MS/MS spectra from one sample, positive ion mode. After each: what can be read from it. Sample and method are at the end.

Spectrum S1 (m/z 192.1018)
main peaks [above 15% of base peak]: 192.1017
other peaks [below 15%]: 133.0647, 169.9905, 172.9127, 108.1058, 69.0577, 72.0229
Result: Tentative composition C11H14NO2+. Eluted at 2.2 min.
Peaks: m/z 133.0647 C9H9O+ (C2H5NO lost); m/z 192.1017 C11H14NO2+ precursor

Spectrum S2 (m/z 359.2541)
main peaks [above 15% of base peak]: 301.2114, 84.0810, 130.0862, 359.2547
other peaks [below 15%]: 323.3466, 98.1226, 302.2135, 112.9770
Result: Likely formula C18H34N2O5 ([M+H]+, ion C18H35N2O5+). Eluted at 2.2 min.
Peaks: m/z 84.0810 C5H10N+; m/z 130.0862 C6H12NO2+; m/z 301.2114 C15H29N2O4+ (C3H6O lost); m/z 359.2547 C18H35N2O5+ precursor

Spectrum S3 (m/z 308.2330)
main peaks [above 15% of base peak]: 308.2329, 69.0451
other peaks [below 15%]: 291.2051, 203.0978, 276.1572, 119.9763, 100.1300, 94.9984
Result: Likely formula C17H29N3O2 ([M+H]+, ion C17H30N3O2+). Eluted at 3.1 min.
Peaks: m/z 69.0451 C3H5N2+; m/z 308.2329 C17H30N3O2+ precursor

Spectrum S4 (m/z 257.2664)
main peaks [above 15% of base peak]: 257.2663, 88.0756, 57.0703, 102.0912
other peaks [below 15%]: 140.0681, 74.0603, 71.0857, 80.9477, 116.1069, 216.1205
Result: Likely Palmitamide, CCCCCCCCCCCCCCCC(N)=O or a close isomer (C16H33NO, [M+H]+). The selected precursor is its M+1 isotope peak. Eluted at 7.6 min.

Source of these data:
Sample origin: Homo sapiens
MS platform: Q Exactive
Preparation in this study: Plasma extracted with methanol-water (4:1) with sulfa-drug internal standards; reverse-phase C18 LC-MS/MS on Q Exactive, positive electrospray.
Time: Visit2
Material: blood plasma
Extract: methanol-water (4:1)
Clinical group: sleep deprivation
Method: C18 positive mode Q Exactive
Sampling clock time: 23:15
Title: ONR Primary - Human-Plasma
